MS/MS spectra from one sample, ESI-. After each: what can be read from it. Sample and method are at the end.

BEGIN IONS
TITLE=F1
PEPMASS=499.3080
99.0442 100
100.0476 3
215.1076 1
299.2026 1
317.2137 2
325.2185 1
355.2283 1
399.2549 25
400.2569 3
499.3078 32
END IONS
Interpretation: Candidate ion formulas, none certain: C31H39N4O2-, score 0.13. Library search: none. Energy setting: 27.5.

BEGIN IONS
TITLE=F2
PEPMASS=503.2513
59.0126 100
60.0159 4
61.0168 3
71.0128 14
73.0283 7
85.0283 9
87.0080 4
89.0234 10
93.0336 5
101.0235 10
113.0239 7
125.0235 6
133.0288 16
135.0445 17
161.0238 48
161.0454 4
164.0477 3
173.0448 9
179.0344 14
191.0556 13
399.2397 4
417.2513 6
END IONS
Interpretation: Candidate ion formulas, none certain: C25H35N4O7-, score 0.14. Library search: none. Energy setting: 27.5.

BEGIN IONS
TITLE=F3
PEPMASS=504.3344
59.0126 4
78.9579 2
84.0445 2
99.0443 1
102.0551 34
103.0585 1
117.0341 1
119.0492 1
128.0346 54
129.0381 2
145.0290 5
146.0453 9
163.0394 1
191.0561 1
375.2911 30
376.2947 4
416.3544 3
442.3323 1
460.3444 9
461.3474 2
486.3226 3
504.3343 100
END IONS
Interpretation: The ion is C29H46NO6-. Energy setting: 27.5.

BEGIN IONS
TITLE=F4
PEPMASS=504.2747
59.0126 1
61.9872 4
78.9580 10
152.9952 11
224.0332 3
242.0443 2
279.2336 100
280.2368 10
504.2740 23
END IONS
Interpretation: Likely formula C24H44NO8P ([M-H]-, ion C24H43NO8P-). Confidence 0.74. Energy setting: 27.5.
Ranked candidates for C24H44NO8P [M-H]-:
CCCCCC=CCC=CCCCCCCCC(=O)OCC(COP(=O)(O)OCCN)OC=O (in silico), p=0.14
none of these, p=0.86
Peaks:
152.9952: C3H6O5P-
279.2336: C18H31O2-
504.2740: C24H43NO8P- precursor

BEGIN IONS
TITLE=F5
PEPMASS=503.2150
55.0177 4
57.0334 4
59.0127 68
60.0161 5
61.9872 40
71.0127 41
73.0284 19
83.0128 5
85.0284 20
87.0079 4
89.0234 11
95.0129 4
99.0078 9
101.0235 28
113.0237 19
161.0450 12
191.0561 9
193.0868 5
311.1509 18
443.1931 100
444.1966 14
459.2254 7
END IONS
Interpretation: Candidate ion formulas, none certain: C24H31N4O8-, score 0.11. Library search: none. Energy setting: 27.5.

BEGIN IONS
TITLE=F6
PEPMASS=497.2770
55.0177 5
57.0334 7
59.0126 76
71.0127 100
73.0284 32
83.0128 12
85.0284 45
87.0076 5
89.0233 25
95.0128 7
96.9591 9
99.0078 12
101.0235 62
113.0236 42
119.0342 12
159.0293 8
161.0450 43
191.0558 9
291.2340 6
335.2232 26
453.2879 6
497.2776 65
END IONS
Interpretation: Candidate ion formulas, none certain: C27H37N4O5-, score 0.16. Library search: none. Energy setting: 27.5.

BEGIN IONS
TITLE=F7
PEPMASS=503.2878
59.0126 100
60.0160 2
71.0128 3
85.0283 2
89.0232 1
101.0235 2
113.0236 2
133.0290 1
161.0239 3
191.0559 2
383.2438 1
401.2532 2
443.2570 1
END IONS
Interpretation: Candidate ion formulas, none certain: C26H39N4O6-, score 0.13. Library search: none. Energy setting: 27.5.

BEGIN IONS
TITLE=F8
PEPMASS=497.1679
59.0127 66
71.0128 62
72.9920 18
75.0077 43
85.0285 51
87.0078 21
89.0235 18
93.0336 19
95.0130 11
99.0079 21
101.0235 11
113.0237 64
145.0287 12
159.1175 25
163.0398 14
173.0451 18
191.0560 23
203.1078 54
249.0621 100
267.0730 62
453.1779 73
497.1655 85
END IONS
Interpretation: Likely formula C23H30O12 ([M-H]-, ion C23H29O12-). Energy setting: 27.5.

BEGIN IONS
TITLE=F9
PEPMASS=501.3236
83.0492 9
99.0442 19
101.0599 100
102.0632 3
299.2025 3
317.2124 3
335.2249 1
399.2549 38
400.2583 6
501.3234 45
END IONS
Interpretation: The ion is C30H45O6-. Energy setting: 27.5.

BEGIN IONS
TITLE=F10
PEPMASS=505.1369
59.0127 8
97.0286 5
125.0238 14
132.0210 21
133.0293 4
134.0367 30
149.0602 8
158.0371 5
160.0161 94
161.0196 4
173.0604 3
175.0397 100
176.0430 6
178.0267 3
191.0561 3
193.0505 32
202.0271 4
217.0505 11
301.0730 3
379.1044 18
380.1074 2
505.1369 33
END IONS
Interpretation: Candidate ion formulas, none certain: C25H21N4O8-, score 0.15. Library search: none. Energy setting: 27.5.

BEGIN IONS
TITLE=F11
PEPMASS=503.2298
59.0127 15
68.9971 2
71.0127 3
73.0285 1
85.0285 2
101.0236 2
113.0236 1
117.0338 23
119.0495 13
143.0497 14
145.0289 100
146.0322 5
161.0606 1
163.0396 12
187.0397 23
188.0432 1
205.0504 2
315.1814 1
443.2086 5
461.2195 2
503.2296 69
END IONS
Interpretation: Candidate ion formulas, none certain: C28H31N4O5-, score 0.12. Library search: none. Energy setting: 27.5.

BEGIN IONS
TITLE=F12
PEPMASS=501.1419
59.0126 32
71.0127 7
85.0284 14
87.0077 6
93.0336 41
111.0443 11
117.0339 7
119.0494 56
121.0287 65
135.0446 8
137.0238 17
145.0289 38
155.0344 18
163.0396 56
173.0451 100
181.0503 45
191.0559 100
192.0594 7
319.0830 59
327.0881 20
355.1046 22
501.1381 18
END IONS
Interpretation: Candidate ion formulas, none certain: C26H21N4O7-, score 0.14. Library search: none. Energy setting: 27.5.

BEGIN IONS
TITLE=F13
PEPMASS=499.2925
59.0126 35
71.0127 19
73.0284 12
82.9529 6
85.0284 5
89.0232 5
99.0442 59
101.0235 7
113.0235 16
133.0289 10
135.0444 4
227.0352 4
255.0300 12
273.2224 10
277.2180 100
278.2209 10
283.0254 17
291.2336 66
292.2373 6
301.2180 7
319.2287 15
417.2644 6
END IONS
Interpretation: Precursor loses C6H12O6 to 319.2287. Candidate ion formulas, none certain: C27H39N4O5-, score 0.13. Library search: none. Energy setting: 27.5.

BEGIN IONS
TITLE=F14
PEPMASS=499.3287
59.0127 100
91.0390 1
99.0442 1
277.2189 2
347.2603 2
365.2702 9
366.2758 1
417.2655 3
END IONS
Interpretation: Candidate ion formulas, none certain: C28H43N4O4-, score 0.18. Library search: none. Energy setting: 27.5.

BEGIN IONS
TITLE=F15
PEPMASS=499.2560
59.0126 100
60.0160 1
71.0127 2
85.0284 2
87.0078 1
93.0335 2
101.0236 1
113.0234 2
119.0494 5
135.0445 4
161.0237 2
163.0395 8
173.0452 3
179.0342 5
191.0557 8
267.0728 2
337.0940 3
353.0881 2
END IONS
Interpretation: Candidate ion formulas, none certain: C26H35N4O6-, score 0.12. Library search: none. Energy setting: 27.5.

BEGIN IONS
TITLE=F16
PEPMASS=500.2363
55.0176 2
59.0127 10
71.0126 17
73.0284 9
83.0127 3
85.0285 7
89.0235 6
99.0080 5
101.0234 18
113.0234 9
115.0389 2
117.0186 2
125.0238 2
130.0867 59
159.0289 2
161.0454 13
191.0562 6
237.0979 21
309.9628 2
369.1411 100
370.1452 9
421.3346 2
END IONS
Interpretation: No confident formula. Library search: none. Energy setting: 27.5.

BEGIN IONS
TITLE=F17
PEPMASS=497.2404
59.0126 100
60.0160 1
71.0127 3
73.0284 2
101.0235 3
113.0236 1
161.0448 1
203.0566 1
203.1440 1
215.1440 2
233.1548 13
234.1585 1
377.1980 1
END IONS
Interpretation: Candidate ion formulas, none certain: C26H33N4O6-, score 0.30. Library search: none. Energy setting: 27.5.

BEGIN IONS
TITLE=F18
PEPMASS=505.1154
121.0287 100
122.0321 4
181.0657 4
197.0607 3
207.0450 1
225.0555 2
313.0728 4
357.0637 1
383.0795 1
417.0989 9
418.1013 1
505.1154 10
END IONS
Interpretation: Best ion formula, uncertain: C27H21O10-. Energy setting: 27.5.

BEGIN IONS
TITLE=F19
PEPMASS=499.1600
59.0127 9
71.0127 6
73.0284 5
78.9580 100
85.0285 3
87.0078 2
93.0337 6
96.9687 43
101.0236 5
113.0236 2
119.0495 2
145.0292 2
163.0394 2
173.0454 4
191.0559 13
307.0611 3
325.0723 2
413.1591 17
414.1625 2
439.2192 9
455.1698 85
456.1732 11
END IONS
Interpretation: Precursor loses CO2 to 455.1698, C3H2O3 to 413.1591. No confident formula. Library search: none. Energy setting: 27.5.

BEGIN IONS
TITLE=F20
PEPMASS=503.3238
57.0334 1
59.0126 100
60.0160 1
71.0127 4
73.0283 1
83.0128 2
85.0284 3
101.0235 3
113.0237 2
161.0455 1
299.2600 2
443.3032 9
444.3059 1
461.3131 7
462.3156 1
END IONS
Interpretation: Candidate ion formulas, none certain: C27H43N4O5-, score 0.17. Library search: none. Energy setting: 27.5.

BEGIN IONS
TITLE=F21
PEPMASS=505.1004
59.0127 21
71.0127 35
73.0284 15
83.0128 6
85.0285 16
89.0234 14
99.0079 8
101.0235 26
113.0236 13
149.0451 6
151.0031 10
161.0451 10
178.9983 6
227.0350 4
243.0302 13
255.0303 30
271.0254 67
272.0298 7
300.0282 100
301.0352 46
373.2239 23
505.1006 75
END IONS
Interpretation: No confident formula. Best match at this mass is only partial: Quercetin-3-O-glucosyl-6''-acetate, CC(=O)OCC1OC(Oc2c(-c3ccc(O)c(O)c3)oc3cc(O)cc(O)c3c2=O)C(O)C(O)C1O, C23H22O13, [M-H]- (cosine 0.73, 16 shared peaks). Energy setting: 27.5.

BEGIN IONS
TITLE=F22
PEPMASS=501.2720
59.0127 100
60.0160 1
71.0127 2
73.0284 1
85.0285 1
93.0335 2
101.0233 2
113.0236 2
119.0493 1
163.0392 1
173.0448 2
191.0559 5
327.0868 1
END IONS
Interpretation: Candidate ion formulas, none certain: C26H37N4O6-, score 0.15. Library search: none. Energy setting: 27.5.

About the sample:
Study organism: Solidago canadensis
Mass spectrometer: Q Exactive
Study: Reference metabolome of Solidago canadensis, several tissues, redundant spectra removed
